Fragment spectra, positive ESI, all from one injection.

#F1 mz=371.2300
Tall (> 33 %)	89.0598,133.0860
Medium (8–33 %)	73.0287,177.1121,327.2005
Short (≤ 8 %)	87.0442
Likely Octaethylene glycol, OCCOCCOCCOCCOCCOCCOCCOCCO or a close isomer (C16H34O9, [M+H]+). It comes off at 1.0 min.
Ranked candidates for C16H34O9 [M+H]+: Octaethylene glycol, OCCOCCOCCOCCOCCOCCOCCOCCO: 46% | something else: 54%
Annotated peaks: 73.0287 C3H5O2+ | 87.0442 C4H7O2+ | 89.0598 C4H9O2+ | 133.0860 C6H13O3+ | 177.1121 C8H17O4+ | 327.2005 C14H31O8+ (loss of C2H4O)

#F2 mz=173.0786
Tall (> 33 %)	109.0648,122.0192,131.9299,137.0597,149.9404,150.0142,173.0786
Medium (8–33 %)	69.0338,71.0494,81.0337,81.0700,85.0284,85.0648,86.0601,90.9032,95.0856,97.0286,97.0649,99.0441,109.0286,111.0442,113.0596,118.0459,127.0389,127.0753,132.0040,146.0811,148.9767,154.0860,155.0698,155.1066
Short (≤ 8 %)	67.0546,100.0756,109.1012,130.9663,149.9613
Tentative composition C6H14NaO4+. This scan alone may not settle the call. Much of the strong signal is not assigned to this ion. It comes off at 1.0 min.

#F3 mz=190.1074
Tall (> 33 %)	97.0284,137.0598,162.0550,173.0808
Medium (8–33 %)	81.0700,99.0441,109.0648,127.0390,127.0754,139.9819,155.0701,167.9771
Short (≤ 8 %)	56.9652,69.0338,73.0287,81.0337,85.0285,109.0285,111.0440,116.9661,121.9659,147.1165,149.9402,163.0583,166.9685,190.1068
Ion C8H16NO4+, likely [M+NH4]+ of C8H12O4; structure open. It comes off at 1.0 min.
Annotated peaks: 69.0338 C4H5O+ | 73.0287 C3H5O2+ | 81.0337 C5H5O+ | 81.0700 C6H9+ | 85.0285 C4H5O2+ | 97.0284 C5H5O2+ (loss of C3H11NO2) | 99.0441 C5H7O2+ (loss of C3H9NO2) | 109.0285 C6H5O2+ (loss of C2H11NO2) | 109.0648 C7H9O+ (loss of CH7NO3) | 111.0440 C6H7O2+ (loss of C2H9NO2) | 127.0390 C6H7O3+ (loss of C2H9NO) | 127.0754 C7H11O2+ (loss of CH5NO2) | 137.0598 C8H9O2+ (loss of 2 H2O + NH3) | 155.0701 C8H11O3+ (loss of H2O + NH3) | 173.0808 C8H13O4+ (loss of NH3) | 190.1068 C8H16NO4+ (precursor)

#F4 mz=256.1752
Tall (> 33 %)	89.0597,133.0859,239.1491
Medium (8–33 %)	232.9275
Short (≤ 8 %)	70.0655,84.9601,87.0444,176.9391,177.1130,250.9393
[M+NH4]+ of C10H22O6, probably pentaethylene glycol, OCCOCCOCCOCCOCCO. Class: Organooxygen compounds. It comes off at 1.0 min.
Ranked candidates for C10H22O6 [M+NH4]+: pentaethylene glycol, OCCOCCOCCOCCOCCO: 89% | something else: 11%
Annotated peaks: 87.0444 C4H7O2+ | 89.0597 C4H9O2+ | 133.0859 C6H13O3+ | 177.1130 C8H17O4+ (loss of C2H9NO2) | 239.1491 C10H23O6+ (loss of NH3)

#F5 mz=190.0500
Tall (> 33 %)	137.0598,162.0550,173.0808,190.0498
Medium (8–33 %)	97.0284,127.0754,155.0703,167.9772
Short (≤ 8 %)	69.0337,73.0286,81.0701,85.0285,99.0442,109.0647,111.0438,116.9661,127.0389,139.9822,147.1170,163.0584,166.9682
[M+H]+ of C10H7NO3; best candidate, uncertain: Kynurenic acid, O=C(O)c1cc(=O)c2ccccc2[nH]1. It comes off at 1.0 min.
Ranked candidates for C10H7NO3 [M+H]+: Kynurenic acid, O=C(O)c1cc(=O)c2ccccc2[nH]1: 59% | 8-hydroxy-2-quinolinecarboxylic acid, O=C(O)c1ccc2cccc(O)c2n1: 6% | something else: 35%
Annotated peaks: 69.0337 C4H5O+ | 85.0285 C4H5O2+ | 97.0284 C5H5O2+ (loss of C5H3NO) | 162.0550 C9H8NO2+ (loss of CO) | 190.0498 C10H8NO3+ (precursor)

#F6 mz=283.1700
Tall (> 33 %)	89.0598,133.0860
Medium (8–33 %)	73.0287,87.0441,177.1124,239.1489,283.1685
Fragments with one fitting formula: 133.0860 C6H13O3+, 89.0598 C4H9O2+, 87.0441 C4H7O2+, 73.0287 C3H5O2+. Often a marker: 133.0860 (polyethylene glycol unit), 89.0598 (polyethylene glycol unit); isomers are possible. Formula: undetermined. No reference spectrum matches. It comes off at 1.1 min.

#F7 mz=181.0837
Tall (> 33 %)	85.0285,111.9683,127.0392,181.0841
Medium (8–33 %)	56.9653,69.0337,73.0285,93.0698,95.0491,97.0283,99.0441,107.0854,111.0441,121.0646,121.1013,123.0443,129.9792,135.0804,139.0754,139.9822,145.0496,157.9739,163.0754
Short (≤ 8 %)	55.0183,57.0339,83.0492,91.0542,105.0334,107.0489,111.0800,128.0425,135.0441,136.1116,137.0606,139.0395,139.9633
Fragments with one fitting formula: 123.0443 C7H7O2+, 111.0441 C6H7O2+, 99.0441 C5H7O2+, 85.0285 C4H5O2+, 83.0492 C5H7O+, 73.0285 C3H5O2+, 69.0337 C4H5O+, 57.0339 C3H5O+, 55.0183 C3H3O+. Formula: undetermined. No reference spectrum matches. It comes off at 1.1 min.

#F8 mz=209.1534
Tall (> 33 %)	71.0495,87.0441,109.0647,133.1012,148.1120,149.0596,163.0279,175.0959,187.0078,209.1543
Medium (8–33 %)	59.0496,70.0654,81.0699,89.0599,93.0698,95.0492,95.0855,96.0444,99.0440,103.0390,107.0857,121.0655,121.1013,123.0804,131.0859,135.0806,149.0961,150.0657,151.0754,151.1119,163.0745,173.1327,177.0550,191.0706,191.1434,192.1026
Neutral losses: H2O to 191.1434, 2 H2O to 173.1327. Fragments with one fitting formula: 151.1119 C10H15O+, 149.0961 C10H13O+, 148.1120 C10H14N+, 135.0806 C9H11O+, 133.1012 C10H13+, 123.0804 C8H11O+, 121.1013 C9H13+, 121.0655 C8H9O+, 109.0647 C7H9O+, 107.0857 C8H11+, 95.0855 C7H11+, 95.0492 C6H7O+, 93.0698 C7H9+, 89.0599 C4H9O2+, 87.0441 C4H7O2+, 81.0699 C6H9+, 71.0495 C4H7O+, 59.0496 C3H7O+. Often a marker: 89.0599 (polyethylene glycol unit); isomers are possible. Formula: undetermined. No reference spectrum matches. It comes off at 1.1 min.

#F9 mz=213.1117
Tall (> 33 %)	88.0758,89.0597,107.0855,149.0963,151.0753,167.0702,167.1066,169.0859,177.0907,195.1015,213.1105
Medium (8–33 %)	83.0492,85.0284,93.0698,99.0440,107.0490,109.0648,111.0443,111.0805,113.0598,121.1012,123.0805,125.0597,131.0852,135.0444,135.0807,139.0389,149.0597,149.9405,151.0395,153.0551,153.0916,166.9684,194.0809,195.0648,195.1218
Neutral losses: H2O to 195.1015, 2 H2O to 177.0907, CH2O2 to 167.1066, C2H6O to 167.0702. Fragments with one fitting formula: 153.0916 C9H13O2+, 153.0551 C8H9O3+, 149.0963 C10H13O+, 139.0389 C7H7O3+, 135.0807 C9H11O+, 125.0597 C7H9O2+, 123.0805 C8H11O+, 121.1012 C9H13+, 113.0598 C6H9O2+, 111.0805 C7H11O+, 111.0443 C6H7O2+, 109.0648 C7H9O+, 107.0855 C8H11+, 99.0440 C5H7O2+, 93.0698 C7H9+, 89.0597 C4H9O2+, 88.0758 C4H10NO+, 85.0284 C4H5O2+, 83.0492 C5H7O+. Often a marker: 89.0597 (polyethylene glycol unit); isomers are possible. Formula: undetermined. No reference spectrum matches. It comes off at 1.1 min.

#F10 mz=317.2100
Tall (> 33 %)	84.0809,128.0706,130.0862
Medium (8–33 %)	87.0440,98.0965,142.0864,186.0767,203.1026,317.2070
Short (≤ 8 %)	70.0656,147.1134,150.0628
Fragments with one fitting formula: 98.0965 C6H12N+, 87.0440 C4H7O2+, 84.0809 C5H10N+. Often a marker: 84.0809 (lysine or pipecolate immonium); isomers are possible. Formula: undetermined. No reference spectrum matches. It comes off at 1.1 min.

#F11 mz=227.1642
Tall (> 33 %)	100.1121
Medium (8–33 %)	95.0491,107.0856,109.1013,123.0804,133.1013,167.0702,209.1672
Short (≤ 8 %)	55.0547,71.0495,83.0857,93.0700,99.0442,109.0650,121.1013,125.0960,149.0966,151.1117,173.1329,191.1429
Ion C13H23O3+, likely [M+H]+ of C13H22O3; structure open. Much of the strong signal is not assigned to this ion. It comes off at 1.1 min.

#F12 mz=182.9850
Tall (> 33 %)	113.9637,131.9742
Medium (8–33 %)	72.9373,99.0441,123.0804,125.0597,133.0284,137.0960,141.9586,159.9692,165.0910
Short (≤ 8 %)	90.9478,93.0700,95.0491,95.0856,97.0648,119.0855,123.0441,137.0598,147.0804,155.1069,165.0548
Probably not a sample metabolite as such: iron adduct ion, FeC5H7N2O2+. This scan alone may not settle the call. It comes off at 1.1 min.

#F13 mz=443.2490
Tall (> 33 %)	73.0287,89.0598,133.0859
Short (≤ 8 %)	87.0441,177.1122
Ion C19H39O11+, likely [M+H]+ of C19H38O11; structure open. It comes off at 1.1 min.
Ranked candidates for C19H38O11 [M+H]+: O=COCCOCCOCCOCCOCCOCCOCCOCCOCCO (in silico): 17% | O=C(O)CCOCCOCCOCCOCCOCCOCCOCCOCCO: 5% | something else: 78%
Annotated peaks: 73.0287 C3H5O2+ | 87.0441 C4H7O2+ | 89.0598 C4H9O2+ | 133.0859 C6H13O3+ | 177.1122 C8H17O4+

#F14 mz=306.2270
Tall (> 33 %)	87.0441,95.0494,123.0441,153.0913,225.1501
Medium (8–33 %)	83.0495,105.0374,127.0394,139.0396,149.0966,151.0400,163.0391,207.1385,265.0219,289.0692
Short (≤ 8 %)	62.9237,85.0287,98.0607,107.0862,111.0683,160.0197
Tentative composition C15H32NO5+. Another ion of the same compound would help confirm this. It comes off at 1.2 min.
Annotated peaks: 83.0495 C5H7O+ | 85.0287 C4H5O2+ | 87.0441 C4H7O2+ | 95.0494 C6H7O+ | 98.0607 C5H8NO+ | 107.0862 C8H11+ | 123.0441 C7H7O2+ | 127.0394 C6H7O3+ | 139.0396 C7H7O3+ | 149.0966 C10H13O+ | 153.0913 C9H13O2+ | 207.1385 C13H19O2+ (loss of C2H13NO3)

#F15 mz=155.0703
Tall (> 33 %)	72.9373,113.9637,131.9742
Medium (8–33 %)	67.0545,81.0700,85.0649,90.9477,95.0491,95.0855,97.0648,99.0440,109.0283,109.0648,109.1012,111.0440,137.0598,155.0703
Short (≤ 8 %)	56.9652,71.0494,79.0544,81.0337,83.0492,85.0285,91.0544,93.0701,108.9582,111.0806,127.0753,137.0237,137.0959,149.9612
The ion is C8H11O3+. It comes off at 1.2 min.

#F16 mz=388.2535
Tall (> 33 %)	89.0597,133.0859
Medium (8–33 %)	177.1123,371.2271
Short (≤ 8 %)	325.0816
[M+NH4]+ of C16H34O9, probably Octaethylene glycol, OCCOCCOCCOCCOCCOCCOCCOCCO. Class: Organooxygen compounds. It comes off at 1.3 min.
Ranked candidates for C16H34O9 [M+NH4]+: Octaethylene glycol, OCCOCCOCCOCCOCCOCCOCCOCCO: 89% | something else: 11%
Annotated peaks: 89.0597 C4H9O2+ | 133.0859 C6H13O3+ | 177.1123 C8H17O4+ | 371.2271 C16H35O9+ (loss of NH3)

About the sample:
Source given for the study: environmental samples
Instrument: Q Exactive
Preparation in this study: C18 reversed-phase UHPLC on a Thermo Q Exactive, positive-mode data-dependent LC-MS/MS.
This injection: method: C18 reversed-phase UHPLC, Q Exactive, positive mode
Dataset: EMP 500 Metabolomics
